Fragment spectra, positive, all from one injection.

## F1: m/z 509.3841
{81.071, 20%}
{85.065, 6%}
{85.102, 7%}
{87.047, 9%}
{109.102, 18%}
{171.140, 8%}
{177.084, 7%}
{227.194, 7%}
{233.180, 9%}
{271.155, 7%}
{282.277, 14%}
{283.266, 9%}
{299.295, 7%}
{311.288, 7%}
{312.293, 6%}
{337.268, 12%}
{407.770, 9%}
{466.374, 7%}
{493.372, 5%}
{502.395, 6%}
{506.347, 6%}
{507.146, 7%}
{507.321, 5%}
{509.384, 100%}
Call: Best ion formula, uncertain: C30H53O6+. tR 8.9 min.

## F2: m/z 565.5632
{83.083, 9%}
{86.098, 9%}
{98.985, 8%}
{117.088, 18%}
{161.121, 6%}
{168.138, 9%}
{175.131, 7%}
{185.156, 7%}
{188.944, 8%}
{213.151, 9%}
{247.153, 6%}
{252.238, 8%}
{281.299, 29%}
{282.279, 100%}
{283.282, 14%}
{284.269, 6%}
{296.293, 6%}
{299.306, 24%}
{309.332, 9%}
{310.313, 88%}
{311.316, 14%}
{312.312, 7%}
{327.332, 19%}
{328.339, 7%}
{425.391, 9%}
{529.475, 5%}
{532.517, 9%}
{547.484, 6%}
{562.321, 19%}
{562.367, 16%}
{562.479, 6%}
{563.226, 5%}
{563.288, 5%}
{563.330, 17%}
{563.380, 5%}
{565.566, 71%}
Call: Best ion formula, uncertain: C36H73N2O2+. A better scan would help confirm this. tR 8.9 min.

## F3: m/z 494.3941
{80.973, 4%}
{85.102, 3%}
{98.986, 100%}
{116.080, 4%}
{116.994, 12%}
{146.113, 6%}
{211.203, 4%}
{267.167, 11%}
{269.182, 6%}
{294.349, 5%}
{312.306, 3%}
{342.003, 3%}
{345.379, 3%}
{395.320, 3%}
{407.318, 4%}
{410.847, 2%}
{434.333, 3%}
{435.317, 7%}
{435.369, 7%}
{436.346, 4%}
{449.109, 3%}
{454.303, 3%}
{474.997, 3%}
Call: Best ion formula, uncertain: C26H57NO5P+. A better scan would help confirm this. (p = 0.77). tR 9.0 min.

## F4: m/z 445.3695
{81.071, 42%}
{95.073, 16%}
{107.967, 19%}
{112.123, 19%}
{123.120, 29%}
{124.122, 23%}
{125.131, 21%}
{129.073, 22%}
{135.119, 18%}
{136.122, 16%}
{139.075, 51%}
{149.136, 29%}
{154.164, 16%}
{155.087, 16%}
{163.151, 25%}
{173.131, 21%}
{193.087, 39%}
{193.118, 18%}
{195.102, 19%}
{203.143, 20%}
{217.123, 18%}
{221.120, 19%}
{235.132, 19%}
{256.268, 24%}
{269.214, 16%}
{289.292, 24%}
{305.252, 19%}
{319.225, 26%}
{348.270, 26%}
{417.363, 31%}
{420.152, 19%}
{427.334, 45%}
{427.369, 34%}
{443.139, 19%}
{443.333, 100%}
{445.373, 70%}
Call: Best ion formula, uncertain: C29H49O3+. A better scan would help confirm this. tR 9.0 min.

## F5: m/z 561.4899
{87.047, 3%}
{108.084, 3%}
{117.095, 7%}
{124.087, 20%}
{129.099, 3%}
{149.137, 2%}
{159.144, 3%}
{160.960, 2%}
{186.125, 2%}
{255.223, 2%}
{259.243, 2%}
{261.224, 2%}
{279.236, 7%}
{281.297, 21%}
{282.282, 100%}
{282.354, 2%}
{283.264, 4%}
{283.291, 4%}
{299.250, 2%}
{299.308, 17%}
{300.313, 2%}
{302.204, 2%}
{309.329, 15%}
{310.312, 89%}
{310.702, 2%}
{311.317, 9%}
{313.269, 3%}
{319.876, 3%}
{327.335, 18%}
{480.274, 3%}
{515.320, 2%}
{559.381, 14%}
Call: Best ion formula, uncertain: C36H65O4+. A better scan would help confirm this. Some main peaks are unassigned, so the spectrum may be mixed. tR 9.0 min.

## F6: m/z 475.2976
{98.984, 100%} H4O4P+
{116.995, 13%}
{165.098, 2%}
{267.170, 16%} C12H28O4P+
{307.114, 3%}
{311.300, 2%}
{363.174, 6%} C20H28O4P+ (C8H16 lost)
{435.362, 15%}
{436.367, 3%}
{473.318, 5%}
Call: Best ion formula, uncertain: C28H44O4P+. A better scan would help confirm this. (p = 0.73). tR 9.1 min.

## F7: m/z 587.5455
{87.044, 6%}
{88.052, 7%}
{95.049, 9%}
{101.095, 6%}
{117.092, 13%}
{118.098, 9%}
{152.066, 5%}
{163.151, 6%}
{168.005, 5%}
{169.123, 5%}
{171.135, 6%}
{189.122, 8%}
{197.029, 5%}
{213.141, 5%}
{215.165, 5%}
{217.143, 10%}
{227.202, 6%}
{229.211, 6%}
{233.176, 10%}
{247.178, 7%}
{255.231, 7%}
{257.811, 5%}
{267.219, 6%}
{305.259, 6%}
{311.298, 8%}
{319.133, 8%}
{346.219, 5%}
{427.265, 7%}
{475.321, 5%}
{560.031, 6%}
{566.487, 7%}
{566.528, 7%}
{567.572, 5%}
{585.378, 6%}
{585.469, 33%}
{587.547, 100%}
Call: Best ion formula, uncertain: C36H72N2NaO2+. Another ion of the same compound would help confirm this. tR 9.1 min.

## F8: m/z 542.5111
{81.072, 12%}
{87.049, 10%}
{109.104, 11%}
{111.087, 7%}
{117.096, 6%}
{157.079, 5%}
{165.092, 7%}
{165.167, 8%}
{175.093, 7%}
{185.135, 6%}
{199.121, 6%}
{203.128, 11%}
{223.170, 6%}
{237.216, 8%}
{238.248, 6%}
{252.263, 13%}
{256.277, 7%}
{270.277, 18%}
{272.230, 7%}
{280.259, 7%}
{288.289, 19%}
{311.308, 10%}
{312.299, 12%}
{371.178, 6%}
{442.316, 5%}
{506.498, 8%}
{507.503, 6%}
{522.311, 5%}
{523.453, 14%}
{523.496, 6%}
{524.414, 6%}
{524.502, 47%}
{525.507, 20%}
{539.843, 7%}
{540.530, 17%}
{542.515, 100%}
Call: The ion is C33H68NO4+. A better scan would help confirm this. tR 9.1 min.

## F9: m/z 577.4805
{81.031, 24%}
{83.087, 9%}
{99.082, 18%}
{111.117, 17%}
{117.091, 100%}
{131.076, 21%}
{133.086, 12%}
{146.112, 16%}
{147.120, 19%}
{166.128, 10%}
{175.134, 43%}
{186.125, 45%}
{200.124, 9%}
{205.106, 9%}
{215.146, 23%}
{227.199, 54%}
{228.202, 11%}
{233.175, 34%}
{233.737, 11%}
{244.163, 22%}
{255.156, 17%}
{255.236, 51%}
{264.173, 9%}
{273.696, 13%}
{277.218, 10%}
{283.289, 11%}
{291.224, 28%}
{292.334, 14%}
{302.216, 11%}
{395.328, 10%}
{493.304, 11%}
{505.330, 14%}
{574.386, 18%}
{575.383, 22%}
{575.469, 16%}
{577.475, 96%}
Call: Small ions: 117.091 C6H13O2+, 111.117 C8H15+. No confident formula. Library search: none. tR 9.1 min.

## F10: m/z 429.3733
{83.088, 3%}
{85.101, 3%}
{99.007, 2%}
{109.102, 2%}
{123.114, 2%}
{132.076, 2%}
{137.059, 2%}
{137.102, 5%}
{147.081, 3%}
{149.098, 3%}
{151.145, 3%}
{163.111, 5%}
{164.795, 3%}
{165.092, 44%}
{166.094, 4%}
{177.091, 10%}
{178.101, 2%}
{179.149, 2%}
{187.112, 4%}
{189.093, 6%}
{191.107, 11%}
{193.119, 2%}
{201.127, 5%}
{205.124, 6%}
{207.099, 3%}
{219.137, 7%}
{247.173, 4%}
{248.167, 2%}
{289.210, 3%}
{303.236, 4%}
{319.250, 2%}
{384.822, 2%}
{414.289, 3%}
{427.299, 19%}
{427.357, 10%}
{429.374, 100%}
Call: The ion is C29H49O2+. tR 9.1 min.

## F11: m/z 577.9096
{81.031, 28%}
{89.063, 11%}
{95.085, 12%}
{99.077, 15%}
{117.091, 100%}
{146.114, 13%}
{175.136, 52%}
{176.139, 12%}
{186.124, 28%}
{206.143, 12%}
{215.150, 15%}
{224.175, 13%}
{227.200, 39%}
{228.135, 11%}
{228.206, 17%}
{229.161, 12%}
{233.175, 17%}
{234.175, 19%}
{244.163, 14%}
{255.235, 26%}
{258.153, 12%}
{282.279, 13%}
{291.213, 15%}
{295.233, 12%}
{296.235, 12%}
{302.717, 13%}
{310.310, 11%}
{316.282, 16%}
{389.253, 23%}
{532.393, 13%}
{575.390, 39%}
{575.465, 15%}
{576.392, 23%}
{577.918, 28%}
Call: Small ions: 117.091 C6H13O2+, 95.085 C7H11+. No confident formula. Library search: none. tR 9.1 min.

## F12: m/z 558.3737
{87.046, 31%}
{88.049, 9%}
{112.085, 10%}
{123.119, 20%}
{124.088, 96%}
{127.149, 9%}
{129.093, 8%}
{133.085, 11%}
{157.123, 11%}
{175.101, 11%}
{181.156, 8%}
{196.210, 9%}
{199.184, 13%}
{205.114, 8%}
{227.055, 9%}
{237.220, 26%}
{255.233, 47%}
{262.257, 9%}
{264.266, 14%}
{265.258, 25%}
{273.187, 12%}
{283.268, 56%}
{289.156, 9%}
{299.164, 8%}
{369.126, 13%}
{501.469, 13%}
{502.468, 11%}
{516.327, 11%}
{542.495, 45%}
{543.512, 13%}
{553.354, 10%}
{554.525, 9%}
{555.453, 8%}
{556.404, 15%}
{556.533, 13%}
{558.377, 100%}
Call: Neutral losses: C3H6 to 516.327. Small ions: 157.123 C9H17O2+, 127.149 C9H19+. No confident formula. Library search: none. tR 9.1 min.

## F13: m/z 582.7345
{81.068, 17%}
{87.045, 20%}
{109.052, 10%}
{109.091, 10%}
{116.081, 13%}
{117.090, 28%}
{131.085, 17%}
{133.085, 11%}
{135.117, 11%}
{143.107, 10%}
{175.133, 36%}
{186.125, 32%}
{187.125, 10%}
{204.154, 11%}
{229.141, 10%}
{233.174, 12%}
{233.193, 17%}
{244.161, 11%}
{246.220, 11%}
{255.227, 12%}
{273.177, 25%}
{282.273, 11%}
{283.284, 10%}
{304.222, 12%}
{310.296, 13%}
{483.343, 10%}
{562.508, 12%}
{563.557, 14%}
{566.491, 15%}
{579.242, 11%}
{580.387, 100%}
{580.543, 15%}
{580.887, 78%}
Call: Small ions: 135.117 C10H15+, 131.085 C10H11+, 116.081 C4H10N3O+, 87.045 C4H7O2+. No confident formula. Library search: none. tR 9.2 min.

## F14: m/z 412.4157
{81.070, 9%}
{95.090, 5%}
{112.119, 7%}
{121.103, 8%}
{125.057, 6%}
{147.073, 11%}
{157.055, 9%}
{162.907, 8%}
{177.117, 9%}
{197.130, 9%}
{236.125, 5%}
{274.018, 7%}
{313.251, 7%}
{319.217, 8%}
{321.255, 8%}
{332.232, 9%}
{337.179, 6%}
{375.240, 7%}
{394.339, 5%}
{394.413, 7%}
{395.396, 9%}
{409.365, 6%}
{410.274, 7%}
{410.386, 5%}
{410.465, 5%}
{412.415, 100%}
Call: Best ion formula, uncertain: C26H54NO2+. A better scan would help confirm this. tR 9.2 min.

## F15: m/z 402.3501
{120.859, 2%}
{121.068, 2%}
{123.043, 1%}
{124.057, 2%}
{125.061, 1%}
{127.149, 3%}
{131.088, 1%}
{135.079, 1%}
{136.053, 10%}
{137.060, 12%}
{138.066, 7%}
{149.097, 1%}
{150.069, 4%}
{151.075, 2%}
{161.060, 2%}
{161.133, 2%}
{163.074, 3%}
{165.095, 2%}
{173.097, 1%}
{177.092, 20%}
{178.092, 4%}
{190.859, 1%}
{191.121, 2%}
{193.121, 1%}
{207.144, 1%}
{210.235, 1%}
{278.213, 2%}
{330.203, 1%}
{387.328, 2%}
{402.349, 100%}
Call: Small ions: 161.133 C12H17+, 138.066 C6H8N3O+, 127.149 C9H19+. No confident formula. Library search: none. tR 9.2 min.

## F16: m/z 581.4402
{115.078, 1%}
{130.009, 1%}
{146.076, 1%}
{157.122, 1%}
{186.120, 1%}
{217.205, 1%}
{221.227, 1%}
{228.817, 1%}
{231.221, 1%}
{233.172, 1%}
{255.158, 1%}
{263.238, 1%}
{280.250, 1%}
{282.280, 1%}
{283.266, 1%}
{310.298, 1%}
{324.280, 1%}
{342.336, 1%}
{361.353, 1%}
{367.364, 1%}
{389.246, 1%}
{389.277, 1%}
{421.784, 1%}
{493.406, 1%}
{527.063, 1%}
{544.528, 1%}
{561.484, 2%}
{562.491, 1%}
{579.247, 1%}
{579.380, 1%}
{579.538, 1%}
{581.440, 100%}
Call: Best ion formula, uncertain: C32H62NaO7+. Another ion of the same compound would help confirm this. tR 9.2 min.

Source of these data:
Organism or sample type: Homo sapiens
Mass spectrometer: maXis impact HD
Study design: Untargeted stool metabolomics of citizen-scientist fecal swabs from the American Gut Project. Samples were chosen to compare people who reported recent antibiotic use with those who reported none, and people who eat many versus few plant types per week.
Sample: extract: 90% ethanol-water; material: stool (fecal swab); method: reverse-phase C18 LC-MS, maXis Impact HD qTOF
Dataset: American Gut Phase 1 - Metabolomics
